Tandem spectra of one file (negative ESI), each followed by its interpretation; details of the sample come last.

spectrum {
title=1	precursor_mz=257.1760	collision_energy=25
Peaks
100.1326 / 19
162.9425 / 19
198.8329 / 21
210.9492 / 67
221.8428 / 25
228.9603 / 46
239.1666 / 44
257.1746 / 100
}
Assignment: Tentative composition C14H25O4-. Some main peaks are unassigned, so the spectrum may be mixed. The spectrum may be mixed. Observed at 151 s.

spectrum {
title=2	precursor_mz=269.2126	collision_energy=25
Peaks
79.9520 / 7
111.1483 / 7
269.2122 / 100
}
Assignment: Tentative composition C16H29O3-. A better scan would help confirm this. Observed at 154 s.

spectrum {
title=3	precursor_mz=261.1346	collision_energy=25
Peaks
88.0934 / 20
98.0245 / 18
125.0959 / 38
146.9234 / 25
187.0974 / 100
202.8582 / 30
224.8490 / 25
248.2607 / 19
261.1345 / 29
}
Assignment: Tentative composition C12H21O6-. Observed at 141 s.

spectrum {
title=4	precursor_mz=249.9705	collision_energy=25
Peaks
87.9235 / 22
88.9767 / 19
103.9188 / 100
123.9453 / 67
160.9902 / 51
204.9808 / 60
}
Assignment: Likely inorganic or metal-containing ion. Confidence 0.80. The spectrum may be mixed. Observed at 147 s.

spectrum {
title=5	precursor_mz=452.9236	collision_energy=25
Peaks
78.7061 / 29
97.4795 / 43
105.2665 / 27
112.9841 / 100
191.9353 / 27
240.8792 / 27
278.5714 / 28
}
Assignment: Likely inorganic or metal-containing ion. A better scan would help confirm this. Confidence 0.78. Observed at 149 s.

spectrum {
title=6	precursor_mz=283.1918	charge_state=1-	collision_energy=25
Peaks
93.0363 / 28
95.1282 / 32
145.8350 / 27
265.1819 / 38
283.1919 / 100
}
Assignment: Tentative composition C16H27O4-. The spectrum may be mixed. Observed at 154 s.

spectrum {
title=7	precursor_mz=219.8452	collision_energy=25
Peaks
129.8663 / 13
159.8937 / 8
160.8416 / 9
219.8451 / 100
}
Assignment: Likely inorganic or metal-containing ion. A better scan would help confirm this. Confidence 0.78. Observed at 153 s.

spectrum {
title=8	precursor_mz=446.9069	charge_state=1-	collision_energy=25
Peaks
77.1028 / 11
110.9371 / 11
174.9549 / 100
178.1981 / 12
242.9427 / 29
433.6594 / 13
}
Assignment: Likely inorganic or metal-containing ion. Confidence 0.65. Observed at 141 s.

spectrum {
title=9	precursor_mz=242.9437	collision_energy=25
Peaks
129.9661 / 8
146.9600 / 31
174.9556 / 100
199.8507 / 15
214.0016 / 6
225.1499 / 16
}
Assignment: Likely inorganic or metal-containing ion. A better scan would help confirm this. Confidence 0.78. The spectrum may be mixed. Observed at 140 s.

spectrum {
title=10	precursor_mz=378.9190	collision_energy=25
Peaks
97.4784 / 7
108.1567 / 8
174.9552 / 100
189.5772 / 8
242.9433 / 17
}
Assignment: Likely inorganic or metal-containing ion. Confidence 0.80. Observed at 144 s.

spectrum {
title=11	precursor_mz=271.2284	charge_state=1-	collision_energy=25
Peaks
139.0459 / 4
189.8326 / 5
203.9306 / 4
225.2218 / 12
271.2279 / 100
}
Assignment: Tentative composition C16H31O3-. Observed at 147 s.

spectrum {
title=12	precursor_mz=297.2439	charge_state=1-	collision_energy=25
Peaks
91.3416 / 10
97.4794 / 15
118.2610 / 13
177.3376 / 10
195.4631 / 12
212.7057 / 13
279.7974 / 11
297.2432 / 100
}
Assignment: The ion is C18H33O3-. A better scan would help confirm this. Observed at 147 s.

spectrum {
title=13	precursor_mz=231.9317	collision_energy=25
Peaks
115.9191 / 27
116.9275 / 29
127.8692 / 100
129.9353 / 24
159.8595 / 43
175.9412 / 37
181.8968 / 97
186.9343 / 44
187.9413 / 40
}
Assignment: Likely inorganic or metal-containing ion. Confidence 0.80. Observed at 147 s.

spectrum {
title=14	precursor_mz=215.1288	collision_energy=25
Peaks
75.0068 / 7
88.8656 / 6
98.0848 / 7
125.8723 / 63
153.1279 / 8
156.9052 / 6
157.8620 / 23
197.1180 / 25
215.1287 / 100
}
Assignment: Ion C11H19O4-, likely [M-H]- of C11H20O4; structure open. Observed at 152 s.

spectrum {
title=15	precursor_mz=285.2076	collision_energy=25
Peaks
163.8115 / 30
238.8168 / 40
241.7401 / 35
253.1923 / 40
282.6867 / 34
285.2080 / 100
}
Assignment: Tentative composition C16H29O4-. Some main peaks are unassigned, so the spectrum may be mixed. Observed at 148 s.

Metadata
Sample origin: Homo sapiens
MS platform: Thermo Q Exactive Orbitrap
Study design: Targeted lipidomics of RCC4 clear cell renal carcinoma cells comparing STBD1 knockdown with control shRNA cells. The study asks how STBD1 affects lipid composition and lipid droplet metabolism. Runs were acquired in positive and negative ion mode, with pooled QC runs.
Extract: methanol-chloroform lipid extraction
Method: negative ion mode
Strain: RCC4
Material: renal cancer cells
Genotype: STBD1 knockdown (shSTBD1)
Medium: DMEM with 10% fetal bovine serum
Project: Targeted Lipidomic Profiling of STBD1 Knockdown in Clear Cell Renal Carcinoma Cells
